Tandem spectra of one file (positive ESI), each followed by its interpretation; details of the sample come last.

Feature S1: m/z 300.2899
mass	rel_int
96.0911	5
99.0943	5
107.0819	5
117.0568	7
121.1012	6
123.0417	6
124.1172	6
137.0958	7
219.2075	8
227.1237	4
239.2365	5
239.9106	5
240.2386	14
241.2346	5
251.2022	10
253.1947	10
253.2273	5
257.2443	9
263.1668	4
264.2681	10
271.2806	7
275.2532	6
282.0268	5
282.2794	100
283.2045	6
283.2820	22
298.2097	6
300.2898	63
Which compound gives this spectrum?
Precursor loses H2O to 282.2794. Likely formula C18H37NO2 ([M+H]+, ion C18H38NO2+). It comes off at 5.5 min.

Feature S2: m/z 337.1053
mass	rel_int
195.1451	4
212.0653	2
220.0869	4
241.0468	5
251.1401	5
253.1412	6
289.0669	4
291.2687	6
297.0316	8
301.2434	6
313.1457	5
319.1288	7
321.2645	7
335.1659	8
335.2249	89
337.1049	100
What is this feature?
Best ion formula, uncertain: C18H18NaO5+. This ion alone may not settle the call. It comes off at 5.5 min.

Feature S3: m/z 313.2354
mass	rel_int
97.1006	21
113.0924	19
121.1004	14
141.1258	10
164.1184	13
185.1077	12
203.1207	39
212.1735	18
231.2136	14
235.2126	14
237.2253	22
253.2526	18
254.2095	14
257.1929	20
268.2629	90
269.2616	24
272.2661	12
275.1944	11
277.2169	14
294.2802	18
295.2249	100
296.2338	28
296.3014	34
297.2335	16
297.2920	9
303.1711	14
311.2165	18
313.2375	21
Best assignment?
Precursor loses H2O to 295.2249. Best ion formula, uncertain: C18H33O4+. It comes off at 5.6 min.

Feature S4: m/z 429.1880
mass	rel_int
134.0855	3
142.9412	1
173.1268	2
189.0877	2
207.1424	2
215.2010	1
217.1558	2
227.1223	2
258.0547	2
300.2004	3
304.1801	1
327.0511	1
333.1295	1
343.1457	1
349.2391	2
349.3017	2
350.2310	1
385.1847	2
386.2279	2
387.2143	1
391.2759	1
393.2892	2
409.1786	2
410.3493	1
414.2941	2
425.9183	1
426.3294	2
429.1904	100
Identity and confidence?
Best ion formula, uncertain: C22H30NaO7+. This scan alone may not settle the call. It comes off at 5.6 min.

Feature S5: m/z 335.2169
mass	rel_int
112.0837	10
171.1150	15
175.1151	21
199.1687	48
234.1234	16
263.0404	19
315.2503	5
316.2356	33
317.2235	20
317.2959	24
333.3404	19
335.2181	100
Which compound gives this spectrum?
Best ion formula, uncertain: C18H32NaO4+. This ion alone may not settle the call. It comes off at 5.6 min.

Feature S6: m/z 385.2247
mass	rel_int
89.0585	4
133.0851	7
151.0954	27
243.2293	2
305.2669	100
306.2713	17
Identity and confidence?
Precursor loses SO3 to 305.2669. Tentatively 2-[2-(2-undecoxyethoxy)ethoxy]ethyl hydrogen sulfate, CCCCCCCCCCCOCCOCCOCCOS(=O)(=O)O or a related isomer (C17H36O7S, [M+H]+). Likely class: Organic sulfuric acids and derivatives. It comes off at 5.6 min.
Possible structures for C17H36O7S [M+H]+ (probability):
  2-[2-(2-undecoxyethoxy)ethoxy]ethyl hydrogen sulfate, CCCCCCCCCCCOCCOCCOCCOS(=O)(=O)O: 0.62
  not listed: 0.38

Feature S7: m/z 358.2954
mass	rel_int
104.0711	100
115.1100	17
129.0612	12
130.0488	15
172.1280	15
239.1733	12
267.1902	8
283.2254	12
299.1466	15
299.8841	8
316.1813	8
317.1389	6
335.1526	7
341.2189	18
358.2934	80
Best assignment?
Fragments: 283.2254 C17H31O3+, 130.0488 C5H8NO3+, 104.0711 C4H10NO2+. Best ion formula, uncertain: C20H40NO4+. It comes off at 5.6 min.

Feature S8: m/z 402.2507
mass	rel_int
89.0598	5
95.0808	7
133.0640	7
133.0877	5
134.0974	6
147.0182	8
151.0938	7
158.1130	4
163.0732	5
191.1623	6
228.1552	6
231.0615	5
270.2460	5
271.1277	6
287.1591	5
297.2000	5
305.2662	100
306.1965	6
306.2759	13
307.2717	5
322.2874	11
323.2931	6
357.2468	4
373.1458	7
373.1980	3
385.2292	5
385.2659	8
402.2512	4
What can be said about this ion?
Likely formula C17H36O7S ([M+NH4]+, ion C17H40NO7S+). This scan alone may not settle the call. It comes off at 5.6 min.
Possible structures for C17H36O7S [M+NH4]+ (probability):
  2-[2-(2-undecoxyethoxy)ethoxy]ethyl hydrogen sulfate, CCCCCCCCCCCOCCOCCOCCOS(=O)(=O)O: 0.34
  not listed: 0.66

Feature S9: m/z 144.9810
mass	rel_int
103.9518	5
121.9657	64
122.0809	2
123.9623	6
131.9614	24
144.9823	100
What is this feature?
Likely inorganic or metal-containing ion. It comes off at 5.6 min.

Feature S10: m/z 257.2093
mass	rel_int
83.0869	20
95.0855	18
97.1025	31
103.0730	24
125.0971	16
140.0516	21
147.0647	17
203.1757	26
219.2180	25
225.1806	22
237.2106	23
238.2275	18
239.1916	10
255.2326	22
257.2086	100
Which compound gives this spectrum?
Composition C15H29O3+; not identified further. This scan alone may not settle the call. It comes off at 5.6 min.

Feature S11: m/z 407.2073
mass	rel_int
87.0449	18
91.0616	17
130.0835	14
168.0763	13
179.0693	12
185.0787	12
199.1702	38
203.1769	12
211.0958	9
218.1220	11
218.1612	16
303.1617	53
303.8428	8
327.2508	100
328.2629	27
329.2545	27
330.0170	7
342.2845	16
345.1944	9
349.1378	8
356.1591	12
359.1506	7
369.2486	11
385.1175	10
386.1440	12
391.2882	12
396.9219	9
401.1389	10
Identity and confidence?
Precursor loses SO3 to 327.2508. Likely formula C17H36O7S ([M+Na]+, ion C17H36NaO7S+). Likely class: Organic sulfuric acids and derivatives. This scan alone may not settle the call. It comes off at 5.6 min.
Possible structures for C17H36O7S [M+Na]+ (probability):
  2-[2-(2-undecoxyethoxy)ethoxy]ethyl hydrogen sulfate, CCCCCCCCCCCOCCOCCOCCOS(=O)(=O)O: 0.41
  CCCCCCC(C)OCC(C)OCC(C)OCC(C)OS(=O)(=O)O: 0.03
  not listed: 0.56

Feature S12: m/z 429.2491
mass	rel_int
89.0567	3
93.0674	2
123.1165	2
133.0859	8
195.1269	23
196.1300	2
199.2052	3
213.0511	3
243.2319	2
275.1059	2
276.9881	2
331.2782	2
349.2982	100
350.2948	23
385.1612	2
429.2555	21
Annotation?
Composition C19H41O8S+; not identified further. This scan alone may not settle the call. It comes off at 5.6 min.

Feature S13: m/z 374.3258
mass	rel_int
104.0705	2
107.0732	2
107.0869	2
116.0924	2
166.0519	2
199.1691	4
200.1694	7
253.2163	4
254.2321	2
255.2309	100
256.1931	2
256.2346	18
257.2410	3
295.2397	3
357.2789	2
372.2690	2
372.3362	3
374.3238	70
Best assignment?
Best ion formula, uncertain: C21H44NO4+. This scan alone may not settle the call. It comes off at 5.6 min.

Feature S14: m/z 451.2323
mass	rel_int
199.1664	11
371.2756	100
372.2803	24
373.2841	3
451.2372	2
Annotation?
Precursor loses SO3 to 371.2756. Best ion formula, uncertain: C19H40NaO8S+. Likely class: Organic sulfuric acids and derivatives. It comes off at 5.7 min.
Possible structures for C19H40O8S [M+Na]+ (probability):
  CCCCCCCCCCCOCCOCCOCCOCCOS(=O)(=O)O: 0.46
  not listed: 0.54

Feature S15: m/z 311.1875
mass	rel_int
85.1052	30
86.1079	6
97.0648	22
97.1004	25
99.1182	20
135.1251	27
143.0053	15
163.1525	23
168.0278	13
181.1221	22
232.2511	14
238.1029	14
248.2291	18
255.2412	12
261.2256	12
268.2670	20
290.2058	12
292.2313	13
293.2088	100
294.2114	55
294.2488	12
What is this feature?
Best ion formula, uncertain: C14H31O5S+. Some main peaks are unassigned, so the spectrum may be mixed. It comes off at 5.7 min.

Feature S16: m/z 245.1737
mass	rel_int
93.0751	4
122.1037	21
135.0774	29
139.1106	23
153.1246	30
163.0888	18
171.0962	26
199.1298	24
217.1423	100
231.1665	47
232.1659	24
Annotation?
Precursor loses C2H4 to 217.1423. Composition C13H25O4+; not identified further. This scan alone may not settle the call. Some main peaks are unassigned, so the spectrum may be mixed. It comes off at 5.7 min.

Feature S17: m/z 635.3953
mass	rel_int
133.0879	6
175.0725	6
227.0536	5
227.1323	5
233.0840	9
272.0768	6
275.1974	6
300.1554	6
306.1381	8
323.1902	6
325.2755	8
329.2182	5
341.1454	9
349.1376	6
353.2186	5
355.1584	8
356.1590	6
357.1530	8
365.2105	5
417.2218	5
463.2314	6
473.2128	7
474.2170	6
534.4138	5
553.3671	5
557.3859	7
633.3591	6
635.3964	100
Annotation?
Composition C30H60NaO12+; not identified further. This ion alone may not settle the call. It comes off at 5.7 min.

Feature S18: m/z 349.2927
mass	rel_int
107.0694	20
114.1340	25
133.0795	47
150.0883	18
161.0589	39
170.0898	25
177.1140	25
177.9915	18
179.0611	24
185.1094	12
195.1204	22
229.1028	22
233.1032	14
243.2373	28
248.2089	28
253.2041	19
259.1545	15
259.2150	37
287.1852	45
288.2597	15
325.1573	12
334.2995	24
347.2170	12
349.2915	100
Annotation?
Best ion formula, uncertain: C19H41O5+. This scan alone may not settle the call. Some main peaks are unassigned, so the spectrum may be mixed. It comes off at 5.7 min.

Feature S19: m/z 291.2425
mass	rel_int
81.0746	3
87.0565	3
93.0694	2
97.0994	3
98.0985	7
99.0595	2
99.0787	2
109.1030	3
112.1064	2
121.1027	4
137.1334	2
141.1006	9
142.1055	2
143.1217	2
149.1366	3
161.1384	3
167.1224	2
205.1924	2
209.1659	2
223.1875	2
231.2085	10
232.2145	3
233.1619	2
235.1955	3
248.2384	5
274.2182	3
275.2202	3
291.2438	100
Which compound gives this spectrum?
Precursor loses HNCO to 248.2384. Composition C18H31N2O+; not identified further. This scan alone may not settle the call. It comes off at 5.7 min.

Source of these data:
Species: Homo sapiens
Instrument: maXis
Preparation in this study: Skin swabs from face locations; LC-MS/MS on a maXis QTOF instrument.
This injection: time: day 14, 88 hours after use; treatment: Colgate facial cleanser; material: facial skin swab
Study: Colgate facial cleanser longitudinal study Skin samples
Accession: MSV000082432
